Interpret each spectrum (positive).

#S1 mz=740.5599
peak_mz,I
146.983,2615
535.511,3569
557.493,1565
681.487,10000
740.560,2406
Tentatively the lipid PC O-32:1 (C40H80NO7P, [M+Na]+). Retention 1210 s.
Assigned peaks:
  146.983 = C2H5NaO4P+
  535.511 = C35H67O3+
  557.493 = C35H66NaO3+
  681.487 = C37H71NaO7P+ loss of C3H9N
  740.560 = precursor

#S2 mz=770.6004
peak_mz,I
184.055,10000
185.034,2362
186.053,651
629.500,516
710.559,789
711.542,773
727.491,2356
Tentative composition C44H83NO7P+. The selected precursor is its M+2 isotope peak. Retention 1214 s.

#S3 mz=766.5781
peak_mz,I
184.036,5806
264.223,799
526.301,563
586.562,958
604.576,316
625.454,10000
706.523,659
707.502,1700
The ion is C44H81NO7P+. This scan alone may not settle the call. Retention 1200 s.

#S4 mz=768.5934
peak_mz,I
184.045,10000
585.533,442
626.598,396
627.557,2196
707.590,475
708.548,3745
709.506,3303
Tentative composition C44H83NO7P+. This scan alone may not settle the call. Retention 1209 s.

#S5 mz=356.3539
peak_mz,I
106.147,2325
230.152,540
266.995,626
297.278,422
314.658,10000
The ion is C22H46NO2+. Some main peaks are unassigned, so the spectrum may be mixed. Retention 1202 s.

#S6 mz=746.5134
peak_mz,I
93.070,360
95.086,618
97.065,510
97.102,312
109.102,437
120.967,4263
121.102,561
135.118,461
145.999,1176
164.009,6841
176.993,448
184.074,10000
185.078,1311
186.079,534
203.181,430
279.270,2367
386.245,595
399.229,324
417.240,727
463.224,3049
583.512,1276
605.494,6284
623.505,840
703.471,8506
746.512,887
Tentative composition C41H74NNaO7P+. Likely class: Glycerophospholipids. This scan alone may not settle the call. Retention 1222 s.
Assigned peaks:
  95.086 = C7H11+
  97.065 = C6H9O+
  109.102 = C8H13+
  121.102 = C9H13+
  135.118 = C10H15+
  145.999 = C2H6NNaO3P+
  164.009 = C2H8NNaO4P+
  176.993 = C3H7NaO5P+
  203.181 = C15H23+
  279.270 = C19H35O+
  386.245 = C18H38NNaO4P+
  417.240 = C19H39NaO6P+
  463.224 = C23H37NaO6P+
  583.512 = C39H67O3+
  605.494 = C39H66NaO3+
  703.471 = C39H69NaO7P+ loss of C2H5N
  746.512 = precursor

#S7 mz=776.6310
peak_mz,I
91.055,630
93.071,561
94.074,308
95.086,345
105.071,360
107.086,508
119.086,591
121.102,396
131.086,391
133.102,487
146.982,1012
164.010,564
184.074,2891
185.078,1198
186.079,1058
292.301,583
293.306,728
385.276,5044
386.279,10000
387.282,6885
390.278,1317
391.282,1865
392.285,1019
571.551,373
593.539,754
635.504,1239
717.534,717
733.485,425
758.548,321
By mass alone: 119.086 C9H11+, 107.086 C8H11+, 93.071 C7H9+, 91.055 C7H7+. Retention 1201 s.

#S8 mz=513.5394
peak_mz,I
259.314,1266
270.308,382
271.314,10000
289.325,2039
Reads as inorganic or metal-containing ion. This scan alone may not settle the call. Retention 1199 s.

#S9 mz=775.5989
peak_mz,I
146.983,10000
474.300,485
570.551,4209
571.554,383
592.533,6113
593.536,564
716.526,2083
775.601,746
Tentative composition C42H84N2O8P+. Likely class: Glycerophospholipids. This scan alone may not settle the call. Retention 1176 s.
Assigned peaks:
  474.300 = C24H45NO6P+
  592.533 = C37H70NO4+
  716.526 = C39H75NO8P+ loss of C3H9N
  775.601 = precursor

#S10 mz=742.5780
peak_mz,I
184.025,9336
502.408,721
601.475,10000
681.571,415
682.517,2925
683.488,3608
Tentative composition C42H81NO7P+. This scan alone may not settle the call. Retention 1217 s.

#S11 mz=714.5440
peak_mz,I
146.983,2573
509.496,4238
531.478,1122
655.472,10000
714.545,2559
Likely the lipid PC O-30:0 (C38H78NO7P, [M+Na]+). Retention 1189 s.
Assigned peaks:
  146.983 = C2H5NaO4P+
  509.496 = C33H65O3+
  655.472 = C35H69NaO7P+ loss of C3H9N
  714.545 = precursor

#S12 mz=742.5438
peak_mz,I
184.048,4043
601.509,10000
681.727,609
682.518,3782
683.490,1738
Tentative composition C41H77NO8P+. This scan alone may not settle the call. Retention 1208 s.

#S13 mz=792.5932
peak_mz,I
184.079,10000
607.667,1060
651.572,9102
Tentative composition C46H83NO7P+. Some main peaks are unassigned, so the spectrum may be mixed. Retention 1187 s.

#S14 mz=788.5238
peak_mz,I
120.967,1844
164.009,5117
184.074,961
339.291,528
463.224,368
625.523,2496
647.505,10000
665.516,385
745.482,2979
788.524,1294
Tentative composition C43H76NNaO8P+. Likely class: Glycerophospholipids. Retention 1172 s.
Assigned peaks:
  164.009 = C2H8NNaO4P+
  339.291 = C21H39O3+
  625.523 = C41H69O4+
  745.482 = C41H71NaO8P+ loss of C2H5N
  788.524 = precursor

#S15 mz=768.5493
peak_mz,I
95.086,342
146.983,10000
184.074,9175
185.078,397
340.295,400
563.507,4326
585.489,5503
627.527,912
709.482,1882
Tentative composition C43H77NO8P+. The selected precursor is its M+2 isotope peak. Retention 1173 s.

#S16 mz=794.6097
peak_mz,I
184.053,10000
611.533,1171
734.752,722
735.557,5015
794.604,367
Tentatively the lipid PC 38:3 (C46H86NO8P, [M+H-H2O]+). This scan alone may not settle the call. Retention 1215 s.
Assigned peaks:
  611.533 = C40H69NO3+•
  794.604 = precursor

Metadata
Sample origin: Homo sapiens
Instrument: LTQ Orbitrap Velos
Sample metadata: treatment: viral protein M plasmid; material: cells; strain: HEK293T; time: 48 h
Title: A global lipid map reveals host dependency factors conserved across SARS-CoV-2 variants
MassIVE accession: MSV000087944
